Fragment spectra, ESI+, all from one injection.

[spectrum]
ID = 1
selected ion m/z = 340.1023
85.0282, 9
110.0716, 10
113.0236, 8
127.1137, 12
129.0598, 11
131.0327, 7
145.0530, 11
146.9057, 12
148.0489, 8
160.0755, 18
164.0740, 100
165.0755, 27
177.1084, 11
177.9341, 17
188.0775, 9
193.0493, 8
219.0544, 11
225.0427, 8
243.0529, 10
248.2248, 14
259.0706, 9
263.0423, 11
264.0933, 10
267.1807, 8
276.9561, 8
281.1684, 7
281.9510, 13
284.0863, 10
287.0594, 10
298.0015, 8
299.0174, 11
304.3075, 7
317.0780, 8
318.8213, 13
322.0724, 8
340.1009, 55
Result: Small ions: 113.0236 C5H5O3+, 110.0716 C5H8N3+, 85.0282 C4H5O2+. Formula: undetermined. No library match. Eluted at 3.7 min.

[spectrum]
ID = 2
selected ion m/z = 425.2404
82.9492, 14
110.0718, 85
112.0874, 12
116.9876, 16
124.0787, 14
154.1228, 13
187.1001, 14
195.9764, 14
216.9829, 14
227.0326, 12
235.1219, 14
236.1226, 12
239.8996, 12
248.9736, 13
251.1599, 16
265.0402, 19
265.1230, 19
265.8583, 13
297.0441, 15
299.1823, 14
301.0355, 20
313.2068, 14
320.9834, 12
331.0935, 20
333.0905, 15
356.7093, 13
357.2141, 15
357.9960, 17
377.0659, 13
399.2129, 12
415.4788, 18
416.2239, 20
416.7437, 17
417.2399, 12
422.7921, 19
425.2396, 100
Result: Small ions: 112.0874 C5H10N3+, 110.0718 C5H8N3+. Formula: undetermined. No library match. Eluted at 3.8 min.

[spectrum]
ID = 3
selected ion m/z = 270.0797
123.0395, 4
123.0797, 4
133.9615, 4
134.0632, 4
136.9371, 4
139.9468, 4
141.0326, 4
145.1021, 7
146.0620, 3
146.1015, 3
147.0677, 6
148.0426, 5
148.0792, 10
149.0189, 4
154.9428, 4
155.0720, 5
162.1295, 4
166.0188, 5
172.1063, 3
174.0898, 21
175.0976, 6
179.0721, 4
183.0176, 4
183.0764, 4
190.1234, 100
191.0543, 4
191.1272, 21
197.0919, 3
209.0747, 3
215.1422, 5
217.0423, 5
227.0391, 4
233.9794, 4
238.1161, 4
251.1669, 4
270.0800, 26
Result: C12H16NO4S+; most likely C12H15NO4S as [M+H]+. No structure assigned. Eluted at 3.9 min.
Peak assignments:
270.0800: C12H16NO4S+ (precursor)
191.0543: C11H11OS+
190.1234: C12H16NO+
162.1295: C11H16N+
155.0720: C8H11O3+
148.0426: C5H10NO2S+
145.1021: C11H13+
134.0632: C5H12NOS+

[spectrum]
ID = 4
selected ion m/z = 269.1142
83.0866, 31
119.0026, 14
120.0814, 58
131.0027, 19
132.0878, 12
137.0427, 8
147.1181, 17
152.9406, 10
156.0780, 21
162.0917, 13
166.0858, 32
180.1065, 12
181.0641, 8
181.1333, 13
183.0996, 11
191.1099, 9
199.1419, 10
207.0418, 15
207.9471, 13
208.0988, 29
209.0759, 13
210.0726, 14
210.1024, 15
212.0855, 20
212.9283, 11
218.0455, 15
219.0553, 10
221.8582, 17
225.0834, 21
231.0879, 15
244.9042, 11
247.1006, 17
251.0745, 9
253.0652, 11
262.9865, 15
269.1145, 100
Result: Small ions: 147.1181 C11H15+, 120.0814 C8H10N+, 83.0866 C6H11+. Formula: undetermined. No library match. Eluted at 4.0 min.

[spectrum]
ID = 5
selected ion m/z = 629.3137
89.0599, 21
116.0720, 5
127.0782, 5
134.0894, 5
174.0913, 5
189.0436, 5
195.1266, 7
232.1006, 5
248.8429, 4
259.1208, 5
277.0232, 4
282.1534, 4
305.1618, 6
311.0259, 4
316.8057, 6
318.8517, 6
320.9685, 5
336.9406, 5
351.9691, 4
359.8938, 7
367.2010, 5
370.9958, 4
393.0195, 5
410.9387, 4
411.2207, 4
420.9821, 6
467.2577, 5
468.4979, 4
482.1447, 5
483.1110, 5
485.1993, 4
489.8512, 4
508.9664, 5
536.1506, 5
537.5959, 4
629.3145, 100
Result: Best ion formula, uncertain: C26H54KO14+. This ion alone may not settle the call. Eluted at 4.4 min.

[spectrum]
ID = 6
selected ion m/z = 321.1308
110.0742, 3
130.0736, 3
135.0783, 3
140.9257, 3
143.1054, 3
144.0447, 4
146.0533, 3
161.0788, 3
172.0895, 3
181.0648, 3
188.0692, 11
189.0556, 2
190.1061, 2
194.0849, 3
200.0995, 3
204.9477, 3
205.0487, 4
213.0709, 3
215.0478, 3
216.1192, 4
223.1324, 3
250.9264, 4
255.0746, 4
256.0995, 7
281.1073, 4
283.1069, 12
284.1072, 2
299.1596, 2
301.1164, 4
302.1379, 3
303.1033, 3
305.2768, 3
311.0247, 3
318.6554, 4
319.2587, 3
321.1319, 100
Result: Ion formula C15H22NaO6+; adduct and structure open. This ion alone may not settle the call. Eluted at 4.4 min.

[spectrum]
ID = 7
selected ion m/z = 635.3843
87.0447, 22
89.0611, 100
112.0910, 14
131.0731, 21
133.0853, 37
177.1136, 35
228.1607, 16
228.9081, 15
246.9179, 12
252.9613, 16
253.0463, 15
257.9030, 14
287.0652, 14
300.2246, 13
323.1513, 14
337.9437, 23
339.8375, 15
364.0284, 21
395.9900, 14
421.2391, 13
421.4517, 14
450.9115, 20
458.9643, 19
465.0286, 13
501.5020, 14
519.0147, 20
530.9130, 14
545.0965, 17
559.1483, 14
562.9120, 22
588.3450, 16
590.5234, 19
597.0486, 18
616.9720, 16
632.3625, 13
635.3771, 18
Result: [M+H]+ of C28H58O15, probably HO-PEG14-OH, OCCOCCOCCOCCOCCOCCOCCOCCOCCOCCOCCOCCOCCOCCO. Some main peaks are unassigned, so the spectrum may be mixed. Eluted at 4.5 min.

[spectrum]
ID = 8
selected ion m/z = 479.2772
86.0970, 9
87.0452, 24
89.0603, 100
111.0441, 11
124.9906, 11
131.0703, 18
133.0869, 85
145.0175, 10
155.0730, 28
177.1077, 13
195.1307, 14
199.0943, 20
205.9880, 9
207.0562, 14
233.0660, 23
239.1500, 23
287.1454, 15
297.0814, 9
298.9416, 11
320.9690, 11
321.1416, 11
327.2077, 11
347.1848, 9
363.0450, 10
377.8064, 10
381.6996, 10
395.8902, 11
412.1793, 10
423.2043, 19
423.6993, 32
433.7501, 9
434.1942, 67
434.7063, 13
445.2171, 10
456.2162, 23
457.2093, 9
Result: Small ions: 133.0869 C6H13O3+, 89.0603 C4H9O2+, 87.0452 C4H7O2+, 86.0970 C5H12N+. Formula: undetermined. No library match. Eluted at 4.7 min.

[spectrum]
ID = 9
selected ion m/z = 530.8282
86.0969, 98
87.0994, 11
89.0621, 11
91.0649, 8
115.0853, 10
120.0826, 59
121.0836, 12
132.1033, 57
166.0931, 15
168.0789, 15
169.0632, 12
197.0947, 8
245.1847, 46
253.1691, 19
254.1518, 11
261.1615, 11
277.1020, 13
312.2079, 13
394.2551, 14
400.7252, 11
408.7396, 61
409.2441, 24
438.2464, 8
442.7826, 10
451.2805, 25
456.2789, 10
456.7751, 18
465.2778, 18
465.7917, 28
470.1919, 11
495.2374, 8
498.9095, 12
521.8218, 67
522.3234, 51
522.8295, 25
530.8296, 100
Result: Small ions: 132.1033 C6H14NO2+, 86.0969 C5H12N+. Formula: undetermined. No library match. Eluted at 5.5 min.

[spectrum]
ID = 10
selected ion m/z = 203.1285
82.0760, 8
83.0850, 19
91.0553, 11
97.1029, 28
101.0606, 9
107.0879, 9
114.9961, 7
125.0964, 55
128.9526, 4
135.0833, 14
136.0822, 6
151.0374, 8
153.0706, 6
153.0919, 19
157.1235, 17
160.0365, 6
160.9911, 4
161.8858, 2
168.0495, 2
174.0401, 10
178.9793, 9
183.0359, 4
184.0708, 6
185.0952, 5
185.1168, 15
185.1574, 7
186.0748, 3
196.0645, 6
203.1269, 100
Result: Losses from the precursor: CH2O2 to 157.1235. Small ions: 157.1235 C9H17O2+, 101.0606 C5H9O2+. Formula: undetermined. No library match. Eluted at 5.6 min.

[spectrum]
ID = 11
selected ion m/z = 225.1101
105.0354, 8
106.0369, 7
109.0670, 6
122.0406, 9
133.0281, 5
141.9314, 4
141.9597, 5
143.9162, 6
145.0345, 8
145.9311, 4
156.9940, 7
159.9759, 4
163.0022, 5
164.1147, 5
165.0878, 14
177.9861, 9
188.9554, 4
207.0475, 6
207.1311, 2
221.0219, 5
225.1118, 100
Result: Ion formula C10H18NaO4+; adduct and structure open. This ion alone may not settle the call. Eluted at 5.6 min.

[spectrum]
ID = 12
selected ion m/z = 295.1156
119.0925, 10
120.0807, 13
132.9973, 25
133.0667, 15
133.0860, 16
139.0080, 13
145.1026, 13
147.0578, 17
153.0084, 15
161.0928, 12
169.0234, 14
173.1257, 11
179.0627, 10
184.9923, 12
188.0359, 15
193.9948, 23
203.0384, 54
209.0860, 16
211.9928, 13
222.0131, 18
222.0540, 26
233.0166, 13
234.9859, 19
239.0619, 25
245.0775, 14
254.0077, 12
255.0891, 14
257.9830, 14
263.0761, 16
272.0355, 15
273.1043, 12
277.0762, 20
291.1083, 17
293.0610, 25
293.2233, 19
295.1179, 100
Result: Small ions: 161.0928 C6H13N2O3+, 145.1026 C11H13+, 120.0807 C8H10N+. Formula: undetermined. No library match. Eluted at 5.6 min.

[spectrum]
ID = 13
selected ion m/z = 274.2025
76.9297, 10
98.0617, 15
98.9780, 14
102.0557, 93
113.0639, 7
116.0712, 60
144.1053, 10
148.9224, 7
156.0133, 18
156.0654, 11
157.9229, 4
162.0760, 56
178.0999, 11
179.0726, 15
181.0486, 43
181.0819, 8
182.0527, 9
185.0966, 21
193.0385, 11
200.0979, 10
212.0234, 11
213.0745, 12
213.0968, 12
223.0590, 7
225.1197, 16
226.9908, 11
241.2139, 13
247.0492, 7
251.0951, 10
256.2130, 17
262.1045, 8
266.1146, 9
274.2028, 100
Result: Small ions: 116.0712 C5H10NO2+, 102.0557 C4H8NO2+. Formula: undetermined. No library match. Eluted at 5.7 min.

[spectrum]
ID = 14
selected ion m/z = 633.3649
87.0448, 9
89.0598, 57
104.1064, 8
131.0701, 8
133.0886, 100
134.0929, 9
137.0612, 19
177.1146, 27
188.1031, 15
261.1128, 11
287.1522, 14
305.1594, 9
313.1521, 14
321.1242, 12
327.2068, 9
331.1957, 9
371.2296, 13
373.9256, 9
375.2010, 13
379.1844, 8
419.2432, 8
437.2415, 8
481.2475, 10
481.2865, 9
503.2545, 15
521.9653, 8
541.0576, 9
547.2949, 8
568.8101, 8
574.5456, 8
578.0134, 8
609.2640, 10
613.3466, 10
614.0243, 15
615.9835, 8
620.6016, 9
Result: Small ions: 137.0612 C8H9O2+, 89.0598 C4H9O2+, 87.0448 C4H7O2+. Formula: undetermined. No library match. Eluted at 5.7 min.

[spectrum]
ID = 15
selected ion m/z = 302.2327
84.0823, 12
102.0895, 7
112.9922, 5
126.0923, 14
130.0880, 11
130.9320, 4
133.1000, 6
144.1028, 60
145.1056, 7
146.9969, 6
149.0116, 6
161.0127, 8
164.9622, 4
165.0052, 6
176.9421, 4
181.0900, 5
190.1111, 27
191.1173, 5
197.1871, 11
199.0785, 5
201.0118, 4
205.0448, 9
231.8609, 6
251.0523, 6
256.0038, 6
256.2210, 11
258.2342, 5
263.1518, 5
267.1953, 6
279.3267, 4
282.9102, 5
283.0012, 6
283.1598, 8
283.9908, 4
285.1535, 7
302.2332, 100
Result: Best ion formula, uncertain: C16H32NO4+. Eluted at 6.0 min.

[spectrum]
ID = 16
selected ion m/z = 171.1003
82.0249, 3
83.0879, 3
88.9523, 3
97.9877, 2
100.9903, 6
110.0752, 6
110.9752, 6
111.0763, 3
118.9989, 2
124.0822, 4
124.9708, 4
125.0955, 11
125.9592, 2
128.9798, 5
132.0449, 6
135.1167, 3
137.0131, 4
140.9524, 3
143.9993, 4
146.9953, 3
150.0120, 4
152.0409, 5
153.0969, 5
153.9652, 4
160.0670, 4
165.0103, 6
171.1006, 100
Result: Losses from the precursor: CH2O2 to 125.0955. Formula: undetermined. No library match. Eluted at 6.0 min.

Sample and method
Sample origin: Mus musculus
Instrument: maXis 4G
Preparation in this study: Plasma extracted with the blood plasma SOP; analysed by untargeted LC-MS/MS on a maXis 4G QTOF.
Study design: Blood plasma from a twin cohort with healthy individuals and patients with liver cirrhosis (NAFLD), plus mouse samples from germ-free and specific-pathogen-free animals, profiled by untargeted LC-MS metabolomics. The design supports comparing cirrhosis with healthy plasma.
Group: specific-pathogen-free mouse
Project: Nobel twin study blood plasma
